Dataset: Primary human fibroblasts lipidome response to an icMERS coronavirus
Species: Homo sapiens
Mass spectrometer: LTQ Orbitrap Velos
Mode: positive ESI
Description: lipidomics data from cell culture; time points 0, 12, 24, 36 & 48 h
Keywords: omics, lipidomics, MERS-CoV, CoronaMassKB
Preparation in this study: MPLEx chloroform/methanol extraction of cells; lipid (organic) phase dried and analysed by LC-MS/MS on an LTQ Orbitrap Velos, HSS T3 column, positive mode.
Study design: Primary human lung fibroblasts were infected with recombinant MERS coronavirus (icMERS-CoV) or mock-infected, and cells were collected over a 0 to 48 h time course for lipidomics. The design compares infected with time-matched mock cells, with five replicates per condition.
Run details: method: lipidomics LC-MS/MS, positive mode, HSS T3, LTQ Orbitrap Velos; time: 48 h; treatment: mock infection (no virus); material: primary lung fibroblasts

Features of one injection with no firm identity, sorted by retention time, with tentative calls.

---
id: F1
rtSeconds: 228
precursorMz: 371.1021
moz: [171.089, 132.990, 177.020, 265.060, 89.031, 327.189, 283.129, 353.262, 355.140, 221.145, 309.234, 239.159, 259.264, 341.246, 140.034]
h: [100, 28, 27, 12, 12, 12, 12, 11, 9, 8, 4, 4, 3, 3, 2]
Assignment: Likely siloxane background ion. A better scan would help confirm this. (p = 0.93)

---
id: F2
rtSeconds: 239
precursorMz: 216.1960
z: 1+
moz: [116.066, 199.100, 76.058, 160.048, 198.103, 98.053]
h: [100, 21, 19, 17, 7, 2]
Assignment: Best ion formula, uncertain: C12H26NO2+. Much of the strong signal is not assigned to this ion.

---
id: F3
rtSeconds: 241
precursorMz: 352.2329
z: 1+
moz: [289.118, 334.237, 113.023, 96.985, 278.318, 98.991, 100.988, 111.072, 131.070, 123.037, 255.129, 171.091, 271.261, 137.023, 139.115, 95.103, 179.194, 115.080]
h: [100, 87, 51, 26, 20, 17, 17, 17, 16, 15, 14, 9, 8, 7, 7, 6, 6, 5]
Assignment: The ion is C16H34NO7+. A better scan would help confirm this. Much of the strong signal is not assigned to this ion.

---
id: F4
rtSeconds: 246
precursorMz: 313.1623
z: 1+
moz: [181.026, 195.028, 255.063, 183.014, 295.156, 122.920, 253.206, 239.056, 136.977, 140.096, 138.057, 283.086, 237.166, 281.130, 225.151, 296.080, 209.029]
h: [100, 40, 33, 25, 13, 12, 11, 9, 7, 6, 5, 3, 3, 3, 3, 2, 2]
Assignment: Best ion formula, uncertain: C14H26NaO6+. A better scan would help confirm this. Much of the strong signal is not assigned to this ion.

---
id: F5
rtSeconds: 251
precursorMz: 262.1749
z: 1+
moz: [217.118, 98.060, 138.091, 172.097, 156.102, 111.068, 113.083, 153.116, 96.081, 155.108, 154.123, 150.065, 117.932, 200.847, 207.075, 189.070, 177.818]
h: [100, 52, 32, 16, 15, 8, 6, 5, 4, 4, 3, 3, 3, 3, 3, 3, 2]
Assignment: Losses from the precursor: C2H7N to 217.118. Small ions: 172.097 C8H14NO3+, 156.102 C8H14NO2+. Tentative formulas, best first: C11H24N3O4+ (score 0.09, explains 71%). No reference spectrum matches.

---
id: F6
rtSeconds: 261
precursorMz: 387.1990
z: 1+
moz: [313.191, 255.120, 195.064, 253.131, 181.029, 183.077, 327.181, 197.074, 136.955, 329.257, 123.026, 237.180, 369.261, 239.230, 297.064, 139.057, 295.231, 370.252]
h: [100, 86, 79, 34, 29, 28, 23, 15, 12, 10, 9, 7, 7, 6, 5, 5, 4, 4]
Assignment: Best ion formula, uncertain: C17H32NaO8+. A better scan would help confirm this.

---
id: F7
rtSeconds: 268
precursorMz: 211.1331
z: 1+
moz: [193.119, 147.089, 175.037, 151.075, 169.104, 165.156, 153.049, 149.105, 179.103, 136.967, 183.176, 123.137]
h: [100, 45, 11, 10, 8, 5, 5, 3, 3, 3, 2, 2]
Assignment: The ion is C12H19O3+. A better scan would help confirm this.

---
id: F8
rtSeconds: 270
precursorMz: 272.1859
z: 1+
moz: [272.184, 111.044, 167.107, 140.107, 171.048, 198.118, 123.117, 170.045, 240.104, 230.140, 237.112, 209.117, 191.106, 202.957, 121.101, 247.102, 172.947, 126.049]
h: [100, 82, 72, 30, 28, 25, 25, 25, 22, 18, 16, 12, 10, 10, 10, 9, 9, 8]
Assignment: Losses from the precursor: C3H6 to 230.140. Best ion formula, uncertain: C14H26NO4+. A better scan would help confirm this. (p = 0.83)

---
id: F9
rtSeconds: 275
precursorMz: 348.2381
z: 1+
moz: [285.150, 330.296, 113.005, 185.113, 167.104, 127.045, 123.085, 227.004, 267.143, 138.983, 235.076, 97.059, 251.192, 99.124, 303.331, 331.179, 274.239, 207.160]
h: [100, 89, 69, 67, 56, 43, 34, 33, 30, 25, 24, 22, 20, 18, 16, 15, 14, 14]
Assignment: Losses from the precursor: C2H2O3 to 274.239. Best ion formula, uncertain: C17H34NO6+. A better scan would help confirm this. Much of the strong signal is not assigned to this ion.

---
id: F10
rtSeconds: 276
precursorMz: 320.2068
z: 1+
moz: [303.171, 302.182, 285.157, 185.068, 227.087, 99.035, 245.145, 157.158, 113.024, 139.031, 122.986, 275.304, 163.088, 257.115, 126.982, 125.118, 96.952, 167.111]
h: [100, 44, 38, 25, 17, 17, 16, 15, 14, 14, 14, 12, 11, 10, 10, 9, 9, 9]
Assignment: Best ion formula, uncertain: C15H30NO6+. A better scan would help confirm this. Much of the strong signal is not assigned to this ion.

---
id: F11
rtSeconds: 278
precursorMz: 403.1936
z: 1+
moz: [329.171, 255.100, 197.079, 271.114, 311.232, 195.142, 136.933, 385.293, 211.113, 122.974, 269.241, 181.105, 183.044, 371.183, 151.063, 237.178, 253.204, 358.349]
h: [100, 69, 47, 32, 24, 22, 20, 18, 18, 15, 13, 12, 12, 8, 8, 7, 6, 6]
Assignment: Best ion formula, uncertain: C17H32NaO9+. A better scan would help confirm this. Much of the strong signal is not assigned to this ion.

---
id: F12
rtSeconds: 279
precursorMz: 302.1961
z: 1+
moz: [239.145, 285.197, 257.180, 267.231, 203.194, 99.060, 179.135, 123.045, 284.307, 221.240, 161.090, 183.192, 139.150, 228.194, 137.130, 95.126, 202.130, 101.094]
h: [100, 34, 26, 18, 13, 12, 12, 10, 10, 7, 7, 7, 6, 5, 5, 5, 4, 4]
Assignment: Best ion formula, uncertain: C15H28NO5+. A better scan would help confirm this. Much of the strong signal is not assigned to this ion.

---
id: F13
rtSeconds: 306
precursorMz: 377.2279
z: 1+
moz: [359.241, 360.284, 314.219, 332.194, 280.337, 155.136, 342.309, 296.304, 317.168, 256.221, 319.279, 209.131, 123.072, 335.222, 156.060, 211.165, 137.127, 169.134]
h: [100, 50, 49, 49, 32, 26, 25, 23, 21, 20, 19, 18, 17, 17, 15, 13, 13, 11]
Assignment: Small ions: 169.134 C9H17N2O+. No confident formula. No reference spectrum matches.

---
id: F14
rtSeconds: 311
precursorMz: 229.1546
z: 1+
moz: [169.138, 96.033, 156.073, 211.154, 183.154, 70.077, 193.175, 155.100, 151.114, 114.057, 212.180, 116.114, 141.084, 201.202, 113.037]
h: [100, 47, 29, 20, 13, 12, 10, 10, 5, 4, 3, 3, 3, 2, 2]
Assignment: Best ion formula, uncertain: C11H21N2O3+. A better scan would help confirm this. Much of the strong signal is not assigned to this ion.

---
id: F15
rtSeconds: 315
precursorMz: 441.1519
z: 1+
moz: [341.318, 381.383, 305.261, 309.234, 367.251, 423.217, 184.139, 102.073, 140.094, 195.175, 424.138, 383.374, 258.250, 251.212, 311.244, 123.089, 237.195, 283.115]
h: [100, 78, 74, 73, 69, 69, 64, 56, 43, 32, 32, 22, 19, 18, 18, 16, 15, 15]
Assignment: The ion is C22H26NaO8+. A better scan would help confirm this. Much of the strong signal is not assigned to this ion.

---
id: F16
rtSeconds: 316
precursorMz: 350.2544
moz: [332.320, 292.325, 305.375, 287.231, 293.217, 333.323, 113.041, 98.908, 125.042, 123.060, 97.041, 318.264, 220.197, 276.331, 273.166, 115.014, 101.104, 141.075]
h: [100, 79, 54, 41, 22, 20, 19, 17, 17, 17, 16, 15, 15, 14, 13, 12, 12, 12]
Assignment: No confident formula. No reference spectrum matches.

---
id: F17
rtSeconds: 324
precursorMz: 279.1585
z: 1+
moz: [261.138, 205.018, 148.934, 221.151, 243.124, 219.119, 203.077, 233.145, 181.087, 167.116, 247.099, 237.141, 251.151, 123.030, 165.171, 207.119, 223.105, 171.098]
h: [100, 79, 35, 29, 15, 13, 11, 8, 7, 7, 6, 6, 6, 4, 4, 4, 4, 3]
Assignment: The ion is C16H23O4+. A better scan would help confirm this. Much of the strong signal is not assigned to this ion.

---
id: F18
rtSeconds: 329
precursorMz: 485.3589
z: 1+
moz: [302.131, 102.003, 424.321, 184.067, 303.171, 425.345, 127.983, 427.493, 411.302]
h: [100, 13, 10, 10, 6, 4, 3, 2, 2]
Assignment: The ion is C26H49N2O6+. A better scan would help confirm this. Much of the strong signal is not assigned to this ion.

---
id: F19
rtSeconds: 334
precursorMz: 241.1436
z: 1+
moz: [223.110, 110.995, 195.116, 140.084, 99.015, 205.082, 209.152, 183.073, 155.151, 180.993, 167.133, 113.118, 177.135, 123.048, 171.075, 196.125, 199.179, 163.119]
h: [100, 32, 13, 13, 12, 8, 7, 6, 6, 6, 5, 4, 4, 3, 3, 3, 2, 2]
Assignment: Best ion formula, uncertain: C13H21O4+. A better scan would help confirm this. Much of the strong signal is not assigned to this ion.

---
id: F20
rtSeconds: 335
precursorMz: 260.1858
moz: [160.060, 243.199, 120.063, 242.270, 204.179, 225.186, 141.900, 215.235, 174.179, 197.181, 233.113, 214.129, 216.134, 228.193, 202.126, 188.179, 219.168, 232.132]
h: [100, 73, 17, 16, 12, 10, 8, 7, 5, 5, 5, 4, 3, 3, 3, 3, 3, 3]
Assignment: Best ion formula, uncertain: C13H26NO4+. Much of the strong signal is not assigned to this ion.

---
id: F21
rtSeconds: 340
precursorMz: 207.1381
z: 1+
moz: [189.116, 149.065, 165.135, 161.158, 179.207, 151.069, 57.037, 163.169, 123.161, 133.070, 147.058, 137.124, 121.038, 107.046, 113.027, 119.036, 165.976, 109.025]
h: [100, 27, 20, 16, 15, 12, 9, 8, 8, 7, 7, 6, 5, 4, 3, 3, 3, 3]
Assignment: The ion is C13H19O2+. A better scan would help confirm this. Much of the strong signal is not assigned to this ion.

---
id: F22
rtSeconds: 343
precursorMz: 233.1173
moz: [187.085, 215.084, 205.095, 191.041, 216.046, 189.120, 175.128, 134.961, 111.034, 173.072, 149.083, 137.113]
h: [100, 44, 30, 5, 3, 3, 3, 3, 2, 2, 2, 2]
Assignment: The ion is C14H17O3+. A better scan would help confirm this. Much of the strong signal is not assigned to this ion.

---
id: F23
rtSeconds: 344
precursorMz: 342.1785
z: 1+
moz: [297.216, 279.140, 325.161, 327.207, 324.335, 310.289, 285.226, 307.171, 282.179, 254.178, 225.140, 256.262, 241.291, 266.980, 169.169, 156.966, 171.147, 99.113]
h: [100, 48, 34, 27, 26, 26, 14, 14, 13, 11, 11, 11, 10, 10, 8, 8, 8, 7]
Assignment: Small ions: 169.169 C10H21N2+. No confident formula. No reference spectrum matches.

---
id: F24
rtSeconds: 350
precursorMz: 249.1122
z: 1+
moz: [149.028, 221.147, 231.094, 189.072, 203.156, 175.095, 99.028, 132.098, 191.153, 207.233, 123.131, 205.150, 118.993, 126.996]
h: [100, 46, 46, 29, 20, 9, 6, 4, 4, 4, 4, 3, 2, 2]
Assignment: The ion is C14H17O4+. A better scan would help confirm this. Much of the strong signal is not assigned to this ion.

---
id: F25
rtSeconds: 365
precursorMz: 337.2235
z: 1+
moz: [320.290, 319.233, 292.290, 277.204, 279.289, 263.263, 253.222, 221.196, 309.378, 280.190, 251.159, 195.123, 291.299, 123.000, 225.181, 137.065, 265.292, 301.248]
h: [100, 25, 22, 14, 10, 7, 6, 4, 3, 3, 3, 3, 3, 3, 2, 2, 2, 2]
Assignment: Best ion formula, uncertain: C17H29N4O3+. A better scan would help confirm this. Much of the strong signal is not assigned to this ion.
